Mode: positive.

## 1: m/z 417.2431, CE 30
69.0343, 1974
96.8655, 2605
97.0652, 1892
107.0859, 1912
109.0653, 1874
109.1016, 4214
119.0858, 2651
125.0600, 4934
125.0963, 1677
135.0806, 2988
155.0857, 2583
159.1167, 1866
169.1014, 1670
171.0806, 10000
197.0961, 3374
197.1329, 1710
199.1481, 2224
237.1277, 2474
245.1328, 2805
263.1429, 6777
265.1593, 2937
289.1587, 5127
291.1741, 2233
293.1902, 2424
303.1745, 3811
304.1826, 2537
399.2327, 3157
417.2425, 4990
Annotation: Precursor loses H2O to 399.2327. Low-mass fragments fit 169.1014 C13H13+, 125.0600 C7H9O2+, 119.0858 C9H11+, 109.1016 C8H13+, 109.0653 C7H9O+, 107.0859 C8H11+, 97.0652 C6H9O+, 69.0343 C4H5O+.

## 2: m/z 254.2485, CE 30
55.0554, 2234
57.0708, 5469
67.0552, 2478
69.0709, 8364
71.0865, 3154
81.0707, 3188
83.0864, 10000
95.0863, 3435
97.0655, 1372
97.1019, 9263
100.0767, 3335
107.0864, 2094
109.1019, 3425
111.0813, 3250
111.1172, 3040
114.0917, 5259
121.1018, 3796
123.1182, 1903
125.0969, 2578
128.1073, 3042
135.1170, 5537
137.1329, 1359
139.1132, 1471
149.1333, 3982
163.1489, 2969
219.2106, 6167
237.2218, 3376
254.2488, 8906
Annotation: Ion C16H32NO+, likely [M+H]+ of C16H31NO; structure open. Likely class: Fatty Acyls.
Peak assignments: 55.0554: C4H7+ loss of C12H25NO | 57.0708: C4H9+ loss of C12H23NO | 67.0552: C5H7+ loss of C11H25NO | 69.0709: C5H9+ loss of C11H23NO | 71.0865: C5H11+ loss of C11H21NO | 81.0707: C6H9+ loss of C10H23NO | 83.0864: C6H11+ loss of C10H21NO | 95.0863: C7H11+ loss of C9H21NO | 97.0655: C6H9O+ loss of C10H23N | 97.1019: C7H13+ loss of C9H19NO | 100.0767: C5H10NO+ loss of C11H22 | 107.0864: C8H11+ loss of C8H21NO | 109.1019: C8H13+ loss of C8H19NO | 111.0813: C7H11O+ loss of C9H21N | 111.1172: C8H15+ loss of C8H17NO | 114.0917: C6H12NO+ loss of C10H20 | 121.1018: C9H13+ loss of C7H19NO | 123.1182: C9H15+ loss of C7H17NO | 125.0969: C8H13O+ loss of C8H19N | 128.1073: C7H14NO+ loss of C9H18 | 135.1170: C10H15+ loss of C6H17NO | 137.1329: C10H17+ loss of C6H15NO | 139.1132: C9H15O+ loss of C7H17N | 237.2218: C16H29O+ loss of NH3 | 254.2488: precursor

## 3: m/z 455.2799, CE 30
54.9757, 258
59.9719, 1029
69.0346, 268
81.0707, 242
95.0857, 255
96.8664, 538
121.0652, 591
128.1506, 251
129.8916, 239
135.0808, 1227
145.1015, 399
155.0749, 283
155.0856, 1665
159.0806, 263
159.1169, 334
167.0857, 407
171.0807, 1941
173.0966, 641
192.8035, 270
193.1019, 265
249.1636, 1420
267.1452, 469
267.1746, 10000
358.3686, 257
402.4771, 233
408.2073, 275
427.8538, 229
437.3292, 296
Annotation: Ion C28H39O5+, likely [M+H]+ of C28H38O5; structure open.

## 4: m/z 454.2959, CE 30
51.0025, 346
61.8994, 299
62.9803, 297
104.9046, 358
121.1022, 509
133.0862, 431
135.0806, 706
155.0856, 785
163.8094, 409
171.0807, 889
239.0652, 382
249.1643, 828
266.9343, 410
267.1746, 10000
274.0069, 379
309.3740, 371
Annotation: Best ion formula, uncertain: C28H40NO4+.

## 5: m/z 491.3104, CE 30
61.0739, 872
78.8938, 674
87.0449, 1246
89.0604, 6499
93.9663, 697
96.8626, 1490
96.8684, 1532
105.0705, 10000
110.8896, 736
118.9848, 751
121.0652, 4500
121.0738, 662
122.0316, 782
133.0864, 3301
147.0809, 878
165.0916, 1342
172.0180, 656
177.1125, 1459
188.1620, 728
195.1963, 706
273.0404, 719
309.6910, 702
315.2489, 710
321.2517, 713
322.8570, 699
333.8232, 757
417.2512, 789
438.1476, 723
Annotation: Candidate ion formulas, none certain: C25H44N2NaO6+ 0.17. Low-mass fragments fit 133.0864 C6H13O3+, 121.0652 C8H9O+, 105.0705 C8H9+, 89.0604 C4H9O2+, 87.0449 C4H7O2+.

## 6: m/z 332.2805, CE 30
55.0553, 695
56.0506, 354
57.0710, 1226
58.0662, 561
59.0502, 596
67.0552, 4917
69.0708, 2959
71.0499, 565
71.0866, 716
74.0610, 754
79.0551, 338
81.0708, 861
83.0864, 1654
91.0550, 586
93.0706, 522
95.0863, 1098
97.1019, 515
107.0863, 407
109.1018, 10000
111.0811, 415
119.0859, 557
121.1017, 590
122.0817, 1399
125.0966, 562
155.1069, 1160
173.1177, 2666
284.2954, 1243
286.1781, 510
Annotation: Ion C18H38NO4+, likely [M+NH4]+ of C18H34O4; structure open.
Peak assignments: 55.0553: C4H7+ | 57.0710: C4H9+ | 59.0502: C3H7O+ | 67.0552: C5H7+ | 69.0708: C5H9+ | 71.0499: C4H7O+ | 71.0866: C5H11+ | 81.0708: C6H9+ | 83.0864: C6H11+ | 91.0550: C7H7+ | 93.0706: C7H9+ | 95.0863: C7H11+ | 97.1019: C7H13+ | 107.0863: C8H11+ | 109.1018: C8H13+ | 111.0811: C7H11O+ | 119.0859: C9H11+ | 121.1017: C9H13+ | 125.0966: C8H13O+ | 155.1069: C9H15O2+ loss of C9H23NO2 | 173.1177: C9H17O3+ loss of C9H21NO

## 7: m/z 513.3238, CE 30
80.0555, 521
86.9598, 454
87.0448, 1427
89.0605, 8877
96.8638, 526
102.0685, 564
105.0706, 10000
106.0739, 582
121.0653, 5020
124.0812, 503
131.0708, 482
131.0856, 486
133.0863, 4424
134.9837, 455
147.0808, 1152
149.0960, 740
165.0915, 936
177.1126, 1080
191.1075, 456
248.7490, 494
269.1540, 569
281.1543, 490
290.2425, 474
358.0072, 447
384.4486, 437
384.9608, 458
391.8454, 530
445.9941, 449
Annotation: Low-mass fragments fit 133.0863 C6H13O3+, 121.0653 C8H9O+, 105.0706 C8H9+, 89.0605 C4H9O2+, 87.0448 C4H7O2+.

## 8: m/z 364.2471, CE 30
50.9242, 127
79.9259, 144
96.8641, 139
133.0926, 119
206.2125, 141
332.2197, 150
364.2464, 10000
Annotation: Composition C19H35NNaO4+; not identified further. Another ion of the same compound would help confirm this.

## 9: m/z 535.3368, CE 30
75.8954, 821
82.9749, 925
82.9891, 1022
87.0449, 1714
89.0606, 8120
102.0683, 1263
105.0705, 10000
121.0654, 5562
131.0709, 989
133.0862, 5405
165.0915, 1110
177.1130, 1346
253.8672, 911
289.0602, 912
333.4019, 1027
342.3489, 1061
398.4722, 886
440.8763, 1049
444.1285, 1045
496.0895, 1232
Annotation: Low-mass fragments fit 131.0709 C6H11O3+, 121.0654 C8H9O+, 105.0705 C8H9+, 89.0606 C4H9O2+, 87.0449 C4H7O2+.

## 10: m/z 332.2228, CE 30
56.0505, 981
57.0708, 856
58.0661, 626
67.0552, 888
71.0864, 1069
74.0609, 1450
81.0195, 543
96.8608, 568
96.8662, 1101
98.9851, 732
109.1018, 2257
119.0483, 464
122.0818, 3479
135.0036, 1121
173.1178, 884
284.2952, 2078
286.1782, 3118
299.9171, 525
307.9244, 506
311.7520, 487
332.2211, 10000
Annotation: Low-mass fragments fit 122.0818 C4H12NO3+, 109.1018 C8H13+, 74.0609 C3H8NO+, 71.0864 C5H11+, 67.0552 C5H7+.

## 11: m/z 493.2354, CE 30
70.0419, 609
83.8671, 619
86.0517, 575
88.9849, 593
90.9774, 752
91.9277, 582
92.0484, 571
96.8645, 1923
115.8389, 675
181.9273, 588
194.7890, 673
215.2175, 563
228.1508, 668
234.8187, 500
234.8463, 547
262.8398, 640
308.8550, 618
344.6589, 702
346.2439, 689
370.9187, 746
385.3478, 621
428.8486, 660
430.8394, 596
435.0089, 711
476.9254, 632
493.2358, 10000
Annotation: Best ion formula, uncertain: C28H38KO5+. Another ion of the same compound would help confirm this.

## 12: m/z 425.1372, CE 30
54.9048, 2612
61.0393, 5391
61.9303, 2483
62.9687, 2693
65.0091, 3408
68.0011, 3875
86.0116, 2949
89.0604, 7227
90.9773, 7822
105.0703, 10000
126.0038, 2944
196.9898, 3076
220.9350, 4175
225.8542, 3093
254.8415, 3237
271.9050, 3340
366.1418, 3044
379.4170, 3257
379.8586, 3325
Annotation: Low-mass fragments fit 105.0703 C8H9+, 89.0604 C4H9O2+.

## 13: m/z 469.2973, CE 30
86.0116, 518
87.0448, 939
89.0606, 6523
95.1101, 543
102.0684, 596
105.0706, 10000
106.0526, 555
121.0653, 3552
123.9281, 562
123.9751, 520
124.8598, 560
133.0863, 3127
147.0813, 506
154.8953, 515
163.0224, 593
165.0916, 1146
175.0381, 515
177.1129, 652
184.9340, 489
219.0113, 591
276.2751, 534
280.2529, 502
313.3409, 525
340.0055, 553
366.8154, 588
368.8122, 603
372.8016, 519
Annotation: Low-mass fragments fit 133.0863 C6H13O3+, 121.0653 C8H9O+, 105.0706 C8H9+, 89.0606 C4H9O2+, 87.0448 C4H7O2+.

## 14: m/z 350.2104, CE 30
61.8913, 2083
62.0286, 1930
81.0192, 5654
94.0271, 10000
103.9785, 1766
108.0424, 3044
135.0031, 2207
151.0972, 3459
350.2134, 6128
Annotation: Candidate ion formulas, none certain: C16H33NO5P+ 0.43. Low-mass fragments fit 151.0972 C6H15O4+.

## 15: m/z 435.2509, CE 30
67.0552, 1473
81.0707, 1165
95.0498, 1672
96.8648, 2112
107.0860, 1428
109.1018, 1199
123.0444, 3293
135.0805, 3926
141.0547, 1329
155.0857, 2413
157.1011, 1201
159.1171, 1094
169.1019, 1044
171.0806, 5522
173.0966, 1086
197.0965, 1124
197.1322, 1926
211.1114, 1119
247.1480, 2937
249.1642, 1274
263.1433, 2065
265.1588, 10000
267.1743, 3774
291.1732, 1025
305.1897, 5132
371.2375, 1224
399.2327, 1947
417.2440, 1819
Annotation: Low-mass fragments fit 169.1019 C13H13+, 159.1171 C12H15+, 123.0444 C7H7O2+, 109.1018 C8H13+, 107.0860 C8H11+, 95.0498 C6H7O+, 81.0707 C6H9+.
